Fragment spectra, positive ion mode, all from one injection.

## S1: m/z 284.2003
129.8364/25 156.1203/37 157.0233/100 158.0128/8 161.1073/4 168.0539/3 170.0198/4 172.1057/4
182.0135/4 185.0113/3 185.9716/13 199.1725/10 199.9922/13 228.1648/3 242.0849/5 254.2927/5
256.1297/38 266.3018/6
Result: Composition C19H26NO+; not identified further. A better scan would help confirm this. Much of the strong signal is not assigned to this ion. It comes off at 87.4 min. Collision energy 35.

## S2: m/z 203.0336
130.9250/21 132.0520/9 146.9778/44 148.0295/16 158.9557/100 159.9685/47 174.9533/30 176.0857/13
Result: Reads as inorganic or metal-containing ion. It comes off at 87.4 min. Collision energy 35.

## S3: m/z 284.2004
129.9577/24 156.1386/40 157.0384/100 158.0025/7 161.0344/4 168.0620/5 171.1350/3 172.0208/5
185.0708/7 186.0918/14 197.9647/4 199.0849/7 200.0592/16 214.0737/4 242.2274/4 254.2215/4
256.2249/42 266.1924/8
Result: Composition C19H26NO+; not identified further. A better scan would help confirm this. Much of the strong signal is not assigned to this ion. It comes off at 87.5 min. Collision energy 35.

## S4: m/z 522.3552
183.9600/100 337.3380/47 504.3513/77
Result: Ion formula probably C26H53NO7P+. A better scan would help confirm this. The spectrum may be mixed. It comes off at 87.5 min. Collision energy 35.

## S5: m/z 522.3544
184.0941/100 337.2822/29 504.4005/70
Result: Ion formula probably C26H53NO7P+. A better scan would help confirm this. It comes off at 87.5 min. Collision energy 35.

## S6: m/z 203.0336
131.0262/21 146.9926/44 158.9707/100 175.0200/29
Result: Composition C11H7O4+; not identified further. A better scan would help confirm this. Much of the strong signal is not assigned to this ion. It comes off at 87.5 min. Collision energy 35.

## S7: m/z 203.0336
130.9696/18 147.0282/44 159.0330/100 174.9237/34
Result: Composition C11H7O4+; not identified further. A better scan would help confirm this. Much of the strong signal is not assigned to this ion. It comes off at 87.5 min. Collision energy 35.

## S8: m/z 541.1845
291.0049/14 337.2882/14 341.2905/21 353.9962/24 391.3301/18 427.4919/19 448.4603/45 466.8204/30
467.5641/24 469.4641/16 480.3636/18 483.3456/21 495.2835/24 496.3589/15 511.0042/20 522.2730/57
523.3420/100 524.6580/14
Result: Ion formula probably C32H29O8+. Another ion of the same compound would help confirm this. Much of the strong signal is not assigned to this ion. It comes off at 87.5 min. Collision energy 35.

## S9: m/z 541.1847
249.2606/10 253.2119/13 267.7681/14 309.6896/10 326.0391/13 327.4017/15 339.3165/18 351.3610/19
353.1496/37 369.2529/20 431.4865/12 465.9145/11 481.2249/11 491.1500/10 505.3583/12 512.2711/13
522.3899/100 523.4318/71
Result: Ion formula probably C32H29O8+. Another ion of the same compound would help confirm this. Much of the strong signal is not assigned to this ion. It comes off at 87.6 min. Collision energy 35.

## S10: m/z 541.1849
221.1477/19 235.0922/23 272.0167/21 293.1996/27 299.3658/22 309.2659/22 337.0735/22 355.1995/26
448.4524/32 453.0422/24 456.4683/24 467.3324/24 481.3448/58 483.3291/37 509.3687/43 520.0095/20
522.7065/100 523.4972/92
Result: Ion formula probably C32H29O8+. Another ion of the same compound would help confirm this. Much of the strong signal is not assigned to this ion. It comes off at 87.6 min. Collision energy 35.

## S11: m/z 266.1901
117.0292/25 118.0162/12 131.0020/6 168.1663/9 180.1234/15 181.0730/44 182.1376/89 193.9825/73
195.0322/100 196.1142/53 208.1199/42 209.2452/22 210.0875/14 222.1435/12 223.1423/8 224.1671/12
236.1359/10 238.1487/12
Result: Ion formula probably C19H24N+. Another ion of the same compound would help confirm this. Much of the strong signal is not assigned to this ion. It comes off at 87.6 min. Collision energy 35.

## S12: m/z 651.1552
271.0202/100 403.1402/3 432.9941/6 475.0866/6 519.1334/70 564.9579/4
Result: Composition C29H31O17+; not identified further. A better scan would help confirm this. Much of the strong signal is not assigned to this ion. It comes off at 87.7 min. Collision energy 35.

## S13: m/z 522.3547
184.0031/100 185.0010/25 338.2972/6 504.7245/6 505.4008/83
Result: Ion formula probably C26H53NO7P+. A better scan would help confirm this. It comes off at 87.7 min. Collision energy 35.

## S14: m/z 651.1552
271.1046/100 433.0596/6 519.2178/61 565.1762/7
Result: Composition C29H31O17+; not identified further. A better scan would help confirm this. It comes off at 87.7 min. Collision energy 35.

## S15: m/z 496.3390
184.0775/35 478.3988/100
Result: Ion formula probably C24H51NO7P+. Much of the strong signal is not assigned to this ion. It comes off at 87.7 min. Collision energy 35.

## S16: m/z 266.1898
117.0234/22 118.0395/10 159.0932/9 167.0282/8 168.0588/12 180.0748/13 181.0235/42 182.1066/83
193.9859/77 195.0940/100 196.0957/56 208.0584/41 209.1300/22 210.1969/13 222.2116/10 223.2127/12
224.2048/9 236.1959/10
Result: Ion formula probably C19H24N+. Another ion of the same compound would help confirm this. Much of the strong signal is not assigned to this ion. It comes off at 87.7 min. Collision energy 35.

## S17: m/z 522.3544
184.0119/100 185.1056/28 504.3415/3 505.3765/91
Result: Ion formula probably C26H53NO7P+. A better scan would help confirm this. It comes off at 87.7 min. Collision energy 35.

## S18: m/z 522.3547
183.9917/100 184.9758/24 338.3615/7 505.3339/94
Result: Ion formula probably C26H53NO7P+. A better scan would help confirm this. It comes off at 87.8 min. Collision energy 35.

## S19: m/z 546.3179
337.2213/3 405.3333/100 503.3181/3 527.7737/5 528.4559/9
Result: Ion formula probably C27H49NO8P+. A better scan would help confirm this. It comes off at 87.8 min. Collision energy 35.

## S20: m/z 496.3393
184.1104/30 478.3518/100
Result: Ion formula probably C24H51NO7P+. A better scan would help confirm this. Much of the strong signal is not assigned to this ion. It comes off at 87.8 min. Collision energy 35.

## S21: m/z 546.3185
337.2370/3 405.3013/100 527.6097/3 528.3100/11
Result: Tentatively the lipid PE 22:3 (C27H48NO8P, [M+H]+). It comes off at 87.8 min. Collision energy 35.
Peaks: 405.3013 C25H41O4+ | 528.3100 C27H47NO7P+

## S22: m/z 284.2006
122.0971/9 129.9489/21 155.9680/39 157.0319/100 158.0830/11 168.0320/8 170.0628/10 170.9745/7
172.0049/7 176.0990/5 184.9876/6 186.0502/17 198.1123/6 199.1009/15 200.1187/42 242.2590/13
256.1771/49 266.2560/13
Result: Composition C19H26NO+; not identified further. A better scan would help confirm this. Much of the strong signal is not assigned to this ion. It comes off at 87.9 min. Collision energy 35.

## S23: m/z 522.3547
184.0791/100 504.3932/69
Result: Composition C26H53NO7P+; not identified further. A better scan would help confirm this. Much of the strong signal is not assigned to this ion. It comes off at 87.9 min. Collision energy 35.

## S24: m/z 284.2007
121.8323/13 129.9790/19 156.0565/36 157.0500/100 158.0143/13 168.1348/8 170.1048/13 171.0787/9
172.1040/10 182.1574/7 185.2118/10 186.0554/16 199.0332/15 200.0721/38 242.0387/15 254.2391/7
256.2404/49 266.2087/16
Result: Composition C19H26NO+; not identified further. A better scan would help confirm this. Much of the strong signal is not assigned to this ion. It comes off at 87.9 min. Collision energy 35.

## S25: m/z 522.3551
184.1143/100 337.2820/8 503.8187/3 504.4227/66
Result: Composition C26H53NO7P+; not identified further. A better scan would help confirm this. Much of the strong signal is not assigned to this ion. It comes off at 88.0 min. Collision energy 35.

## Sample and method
Listed for the study as a whole: Petroselinum crispum, blank sample
Mass spectrometer: LTQ-FT (Thermo Fisher Scientific)
This injection: cultivar: Paramount; tissue: shoot; treatment: greenhouse grown
Data set: LC-MS analysis of parsley
Accession: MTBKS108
